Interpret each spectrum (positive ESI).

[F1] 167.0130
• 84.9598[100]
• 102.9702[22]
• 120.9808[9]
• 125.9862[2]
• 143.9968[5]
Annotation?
Reads as inorganic or metal-containing ion. tR 119 s.

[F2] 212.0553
• 88.0758[9]
• 95.0492[21] [C6H7O+]
• 110.0601[33] [C6H8NO+]
• 122.0601[9] [C7H8NO+ (loss of C2H2O4)]
• 123.0442[13] [C7H7O2+ (loss of C2H3NO3)]
• 138.0550[12] [C7H8NO2+ (loss of C2H2O3)]
• 166.0500[100] [C8H8NO3+ (loss of CH2O2)]
• 167.0534[11]
• 194.0448[73] [C9H8NO4+ (loss of H2O)]
• 195.0511[10]
What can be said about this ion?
[M+H]+ of C9H9NO5, probably DIMBOA, COc1ccc2c(c1)OC(O)C(=O)N2O. Likely class: Benzoxazines. tR 119 s.
Possible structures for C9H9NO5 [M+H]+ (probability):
  DIMBOA, COc1ccc2c(c1)OC(O)C(=O)N2O 78%
  not listed 22%

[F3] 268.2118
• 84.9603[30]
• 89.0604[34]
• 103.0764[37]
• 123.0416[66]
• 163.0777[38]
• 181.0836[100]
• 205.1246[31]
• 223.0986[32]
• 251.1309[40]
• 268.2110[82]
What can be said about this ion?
Ion formula probably C12H30NO5+. This scan alone may not settle the call. Some main peaks are unassigned, so the spectrum may be mixed. tR 120 s.

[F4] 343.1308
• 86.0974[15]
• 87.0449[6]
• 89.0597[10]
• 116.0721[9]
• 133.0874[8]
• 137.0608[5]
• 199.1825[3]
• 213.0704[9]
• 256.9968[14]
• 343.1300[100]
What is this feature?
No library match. No confident formula. By mass alone: 137.0608 C8H9O2+, 89.0597 C4H9O2+, 87.0449 C4H7O2+, 86.0974 C5H12N+. Often a marker: 89.0597 (polyethylene glycol unit), 86.0974 (leucine or isoleucine immonium); isomers are possible. tR 121 s.

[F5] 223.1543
• 103.0754[100] [C5H11O2+]
• 113.9638[16]
• 141.9588[10]
• 155.9748[15]
• 159.9693[16]
• 176.9805[8]
• 177.9589[9]
• 179.0576[8]
• 196.0606[13]
• 200.9753[9]
Annotation?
[M+H]+ of C10H22O5; probably Tetraglyme, COCCOCCOCCOCCOC or a near isomer. tR 121 s.
Possible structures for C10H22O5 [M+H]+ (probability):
  Tetraglyme, COCCOCCOCCOCCOC 44%
  not listed 56%

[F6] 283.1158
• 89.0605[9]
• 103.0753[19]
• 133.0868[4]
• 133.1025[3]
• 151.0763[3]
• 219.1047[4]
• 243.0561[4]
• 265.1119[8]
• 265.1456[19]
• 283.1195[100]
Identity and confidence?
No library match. No confident formula. By mass alone: 133.0868 C6H13O3+, 89.0605 C4H9O2+. Often a marker: 133.0868 (polyethylene glycol unit), 89.0605 (polyethylene glycol unit); isomers are possible. tR 121 s.

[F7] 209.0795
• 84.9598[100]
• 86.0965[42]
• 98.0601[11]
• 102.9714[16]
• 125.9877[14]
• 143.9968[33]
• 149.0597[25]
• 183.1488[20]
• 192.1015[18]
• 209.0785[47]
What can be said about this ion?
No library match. No confident formula. tR 122 s.

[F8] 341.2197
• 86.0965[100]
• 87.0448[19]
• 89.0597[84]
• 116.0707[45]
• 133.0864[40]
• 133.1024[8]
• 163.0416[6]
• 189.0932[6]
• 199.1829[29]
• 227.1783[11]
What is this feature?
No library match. No confident formula. By mass alone: 133.1024 C10H13+, 116.0707 C5H10NO2+, 89.0597 C4H9O2+, 87.0448 C4H7O2+, 86.0965 C5H12N+. Often a marker: 89.0597 (polyethylene glycol unit), 86.0965 (leucine or isoleucine immonium); isomers are possible. tR 122 s.

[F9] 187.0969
• 79.0544[15] [C6H7+]
• 81.0700[29] [C6H9+]
• 88.0216[20]
• 95.0856[40] [C7H11+ (loss of C2H4O4)]
• 105.0700[12] [C8H9+ (loss of CH6O4)]
• 111.0804[18] [C7H11O+ (loss of C2H4O3)]
• 123.0804[100] [C8H11O+ (loss of CH2O2 + H2O)]
• 125.0960[14] [C8H13O+ (loss of CH2O3)]
• 141.0909[17] [C8H13O2+ (loss of CH2O2)]
• 151.0753[20] [C9H11O2+ (loss of 2 H2O)]
What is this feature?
Likely formula C9H14O4 ([M+H]+, ion C9H15O4+). tR 123 s.

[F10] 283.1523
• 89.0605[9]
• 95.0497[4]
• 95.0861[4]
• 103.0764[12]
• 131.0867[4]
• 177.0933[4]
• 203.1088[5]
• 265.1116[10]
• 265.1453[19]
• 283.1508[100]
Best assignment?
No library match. No confident formula. By mass alone: 131.0867 C10H11+, 103.0764 C5H11O2+, 95.0861 C7H11+, 89.0605 C4H9O2+. Often a marker: 89.0605 (polyethylene glycol unit); isomers are possible. tR 124 s.

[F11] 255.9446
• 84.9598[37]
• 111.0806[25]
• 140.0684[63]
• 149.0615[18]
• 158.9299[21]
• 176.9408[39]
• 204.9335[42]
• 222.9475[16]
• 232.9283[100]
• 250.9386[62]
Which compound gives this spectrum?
Reads as inorganic or metal-containing ion. tR 124 s.

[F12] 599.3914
• 81.0707[13] [C6H9+]
• 84.0809[45] [C5H10N+]
• 123.1171[28] [C9H15+]
• 184.1697[71] [C11H22NO+]
• 202.1092[14] [C12H14N2O+•]
• 216.1231[81] [C10H18NO4+]
• 285.1832[8]
• 298.2014[43] [C16H28NO4+]
• 385.2742[9]
• 599.3913[100] [C31H55N2O9+ (precursor)]
Which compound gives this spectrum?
Ion formula probably C31H55N2O9+. tR 125 s.

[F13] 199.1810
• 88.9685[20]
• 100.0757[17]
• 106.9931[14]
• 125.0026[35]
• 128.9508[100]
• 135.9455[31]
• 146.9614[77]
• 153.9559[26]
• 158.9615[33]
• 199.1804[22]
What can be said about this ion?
Ion formula probably C11H23N2O+. The call may need more than this one scan. Some main peaks are unassigned, so the spectrum may be mixed. tR 125 s.

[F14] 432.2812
• 87.0442[5] [C4H7O2+]
• 89.0598[100] [C4H9O2+ (piece *CCOCCO)]
• 90.0631[5]
• 131.0703[2]
• 133.0860[71] [C6H13O3+ (piece *CCOCCOCCO)]
• 134.0893[5]
• 177.1122[20] [C8H17O4+ (piece *CCOCCOCCOCCO)]
• 221.1386[3]
• 415.2540[17] [C18H39O10+ (loss of NH3)]
• 416.2577[4]
Best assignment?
[M+NH4]+ of C18H38O10, probably Nonaethylene glycol, OCCOCCOCCOCCOCCOCCOCCOCCOCCO. tR 125 s.
Possible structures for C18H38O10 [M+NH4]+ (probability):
  Nonaethylene glycol, OCCOCCOCCOCCOCCOCCOCCOCCOCCO 88%
  not listed 12%

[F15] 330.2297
• 76.0766[8] [C3H10NO+]
• 84.0816[8] [C5H10N+]
• 86.0973[10] [C5H12N+]
• 116.1070[100] [C6H14NO+]
• 117.1116[9]
• 123.1169[27] [C9H15+]
• 124.0883[9]
• 171.1492[18]
• 207.1268[12]
• 330.2273[47] [C17H32NO5+ (precursor)]
Best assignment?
Likely formula C17H31NO5 ([M+H]+, ion C17H32NO5+). This scan alone may not settle the call. tR 127 s.
Possible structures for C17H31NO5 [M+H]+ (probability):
  COCCN1C(C)(C)CC(OC(=O)CCCC(=O)O)CC1(C)C (in silico) 7%
  COCCN1C(C)(C)CC(OC(=O)CCC(=O)OC)CC1(C)C (in silico) 5%
  not listed 88%

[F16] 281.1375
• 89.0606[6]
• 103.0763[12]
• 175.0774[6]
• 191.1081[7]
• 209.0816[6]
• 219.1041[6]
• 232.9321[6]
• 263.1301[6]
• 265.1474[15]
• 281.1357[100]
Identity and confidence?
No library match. No confident formula. By mass alone: 103.0763 C5H11O2+, 89.0606 C4H9O2+. Often a marker: 89.0606 (polyethylene glycol unit); isomers are possible. tR 128 s.

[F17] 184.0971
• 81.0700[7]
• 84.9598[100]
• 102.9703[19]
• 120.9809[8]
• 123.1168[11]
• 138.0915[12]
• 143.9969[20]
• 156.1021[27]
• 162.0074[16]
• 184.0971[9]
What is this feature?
Ion formula probably C9H14NO3+. The call may need more than this one scan. Some main peaks are unassigned, so the spectrum may be mixed. tR 129 s.

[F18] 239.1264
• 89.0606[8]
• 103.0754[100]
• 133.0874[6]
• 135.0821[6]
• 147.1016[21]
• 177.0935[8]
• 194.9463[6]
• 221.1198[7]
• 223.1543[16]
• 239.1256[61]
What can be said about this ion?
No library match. Formula candidates: C13H19O4+, score 0.75. The first would be C13H18O4 as [M+H]+. Assuming C13H19O4+: fragment formulas: 147.1016 C7H15O3+, 103.0754 C5H11O2+, 89.0606 C4H9O2+. tR 130 s.

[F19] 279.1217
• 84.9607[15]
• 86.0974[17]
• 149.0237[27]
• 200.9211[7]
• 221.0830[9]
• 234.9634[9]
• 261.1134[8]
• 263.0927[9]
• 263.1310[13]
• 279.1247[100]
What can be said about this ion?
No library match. No confident formula. By mass alone: 86.0974 C5H12N+. Often a marker: 86.0974 (leucine or isoleucine immonium); isomers are possible. tR 131 s.

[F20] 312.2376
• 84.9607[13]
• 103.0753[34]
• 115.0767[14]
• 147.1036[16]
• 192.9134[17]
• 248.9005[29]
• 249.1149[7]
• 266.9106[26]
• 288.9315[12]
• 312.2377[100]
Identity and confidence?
Ion formula probably C14H34NO6+. The call may need more than this one scan. tR 131 s.

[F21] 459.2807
• 86.0970[3]
• 87.0450[8] [C4H7O2+]
• 89.0597[100] [C4H9O2+ (piece *CCOCCO)]
• 90.0639[2]
• 103.0401[11] [C4H7O3+]
• 131.0717[3]
• 133.0860[56] [C6H13O3+ (piece *CCOCCOCCO)]
• 159.0670[2]
• 177.1124[12] [C8H17O4+ (piece *CCOCCOCCOCCO)]
• 216.1234[12]
What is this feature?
[M+H]+ of C20H42O11, probably decaethylene glycol, OCCOCCOCCOCCOCCOCCOCCOCCOCCOCCO. tR 132 s.
Possible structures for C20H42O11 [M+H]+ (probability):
  decaethylene glycol, OCCOCCOCCOCCOCCOCCOCCOCCOCCOCCO 90%
  not listed 10%

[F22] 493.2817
• 86.0970[6] [C5H12N+]
• 100.0764[5] [C5H10NO+]
• 112.1127[6] [C7H14N+]
• 119.0500[7] [C8H7O+]
• 155.1196[10]
• 229.2049[5]
• 251.0738[21]
• 265.0863[40] [C17H13O3+]
• 489.0633[5]
• 493.2835[100] [C28H37N4O4+ (precursor)]
What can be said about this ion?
Tentatively O=C1C2c3cc(ccc3OC2c2ccc(O)cc2)C2CC(O)=NCCCN1CCCCNCCCN2 or a related isomer (C28H36N4O4, [M+H]+). tR 133 s.
Possible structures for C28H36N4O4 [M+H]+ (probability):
  O=C1C2c3cc(ccc3OC2c2ccc(O)cc2)C2CC(O)=NCCCN1CCCCNCCCN2 37%
  O=C1CC2NCCCCNCCCN(CCCN1)C(=O)C1c3cc2ccc3OC1c1ccc(O)cc1 8%
  O=C1CC2NCCCNCCCCN(CCCN1)C(=O)C=Cc1ccc(O)c(c1)Oc1ccc2cc1 8%
  O=C1CC2NCCCNCCCCN(CCCN1)C(=O)C1c3c(cccc32)OC1c1ccc(O)cc1 6%
  not listed 41%

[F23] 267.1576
• 87.0450[12] [C4H7O2+]
• 103.0755[34] [C5H11O2+]
• 107.0867[13] [C8H11+]
• 161.0983[17]
• 179.1090[12]
• 205.1255[15]
• 231.1423[14]
• 249.1485[20] [C15H21O3+ (loss of H2O)]
• 251.1317[12]
• 267.1612[100] [C15H23O4+ (precursor)]
Which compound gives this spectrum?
Ion formula probably C15H23O4+. This scan alone may not settle the call. tR 134 s.

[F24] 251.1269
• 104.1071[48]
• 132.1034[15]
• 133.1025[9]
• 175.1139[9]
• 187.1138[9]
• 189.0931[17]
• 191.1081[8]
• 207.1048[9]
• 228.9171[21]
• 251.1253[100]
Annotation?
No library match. No confident formula. By mass alone: 104.1071 C5H14NO+. Often a marker: 104.1071 (choline); isomers are possible. tR 135 s.

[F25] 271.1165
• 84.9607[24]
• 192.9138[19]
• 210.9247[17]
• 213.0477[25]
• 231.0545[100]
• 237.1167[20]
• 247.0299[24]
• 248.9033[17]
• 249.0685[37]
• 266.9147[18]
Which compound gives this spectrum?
Reads as inorganic or metal-containing ion. This scan alone may not settle the call. tR 136 s.

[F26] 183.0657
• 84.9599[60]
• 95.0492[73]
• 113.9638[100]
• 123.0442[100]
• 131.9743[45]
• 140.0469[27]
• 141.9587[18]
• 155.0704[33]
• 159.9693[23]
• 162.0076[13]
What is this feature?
Composition C9H11O4+; not identified further. This scan alone may not settle the call. Some main peaks are unassigned, so the spectrum may be mixed. tR 137 s.

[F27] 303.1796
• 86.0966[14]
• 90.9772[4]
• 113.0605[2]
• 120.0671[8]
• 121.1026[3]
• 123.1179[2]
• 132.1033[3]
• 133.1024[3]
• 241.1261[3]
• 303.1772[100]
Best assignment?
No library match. Formula candidates: C16H23N4O2+, score 0.50. The first would be C16H22N4O2 as [M+H]+. Assuming C16H23N4O2+: main product ions: 133.1024 C10H13+, 123.1179 C9H15+, 113.0605 C6H9O2+, 86.0966 C5H12N+. tR 138 s.

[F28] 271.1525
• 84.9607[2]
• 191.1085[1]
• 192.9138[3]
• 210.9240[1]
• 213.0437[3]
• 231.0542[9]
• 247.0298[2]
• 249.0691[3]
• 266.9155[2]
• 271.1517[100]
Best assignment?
Reads as inorganic or metal-containing ion. This scan alone may not settle the call. tR 138 s.

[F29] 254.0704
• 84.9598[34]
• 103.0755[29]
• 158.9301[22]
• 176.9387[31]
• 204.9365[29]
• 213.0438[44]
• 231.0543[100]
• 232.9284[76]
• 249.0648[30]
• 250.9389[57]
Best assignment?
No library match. No confident formula. tR 138 s.

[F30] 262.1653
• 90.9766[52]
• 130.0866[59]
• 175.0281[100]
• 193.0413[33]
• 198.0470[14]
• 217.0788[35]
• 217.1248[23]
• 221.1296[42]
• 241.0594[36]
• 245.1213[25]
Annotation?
Ion formula probably C12H24NO5+. Some main peaks are unassigned, so the spectrum may be mixed. tR 139 s.

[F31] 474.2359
• 81.0710[12] [C6H9+]
• 99.0451[13] [C5H7O2+]
• 102.0925[12] [C5H12NO+]
• 123.1168[39] [C9H15+]
• 159.0654[16] [C7H11O4+]
• 203.0553[29] [C8H11O6+]
• 216.1234[73] [C10H18NO4+]
• 260.1128[100] [C11H18NO6+]
• 261.1195[13]
• 474.2348[51] [C22H36NO10+ (precursor)]
Which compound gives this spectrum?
Ion formula probably C22H36NO10+. tR 139 s.

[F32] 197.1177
• 107.0857[17] [C8H11+ (loss of C3H6O3)]
• 109.0650[36] [C7H9O+ (loss of C4H8O2)]
• 133.1015[15] [C10H13+ (loss of CH2O2 + H2O)]
• 135.1169[21] [C10H15+ (loss of CH2O3)]
• 137.0963[52] [C9H13O+ (loss of C2H4O2)]
• 140.0708[50]
• 154.1229[100]
• 155.1264[21]
• 179.1068[41] [C11H15O2+ (loss of H2O)]
• 197.1176[28] [C11H17O3+ (precursor)]
Identity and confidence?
Likely formula C11H16O3 ([M+H]+, ion C11H17O3+). tR 139 s.
Possible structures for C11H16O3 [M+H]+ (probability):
  Loliolide, CC1(C)CC(O)CC2(C)OC(=O)C=C12 36%
  3-Oxo-2(R)-(2Z)2-penten-1(R)-yl-cyclopentaneacetic acid, CC=CCC1CC(=O)CC1CC(=O)O 3%
  not listed 61%

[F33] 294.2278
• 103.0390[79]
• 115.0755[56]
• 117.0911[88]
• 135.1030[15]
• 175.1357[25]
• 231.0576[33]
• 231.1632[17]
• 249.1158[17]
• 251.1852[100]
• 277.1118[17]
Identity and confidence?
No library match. Formula candidates: C14H32NO5+, score 0.41. tR 140 s.

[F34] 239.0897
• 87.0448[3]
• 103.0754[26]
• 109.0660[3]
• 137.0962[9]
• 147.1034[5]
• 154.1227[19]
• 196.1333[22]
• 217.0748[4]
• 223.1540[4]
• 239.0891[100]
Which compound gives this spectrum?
Composition C10H16NaO5+; not identified further. This ion alone may not settle the call. tR 141 s.

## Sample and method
Organism: Zea mays
Acquired on: Q-Exactive
Study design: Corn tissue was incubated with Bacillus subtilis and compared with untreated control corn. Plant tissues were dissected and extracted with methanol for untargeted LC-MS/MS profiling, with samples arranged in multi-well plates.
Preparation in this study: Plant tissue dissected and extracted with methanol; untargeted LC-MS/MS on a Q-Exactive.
Run details: material: corn plant tissue; treatment: untreated control; extract: methanol
Study: Corn-Bacillus Interaction V
Tags: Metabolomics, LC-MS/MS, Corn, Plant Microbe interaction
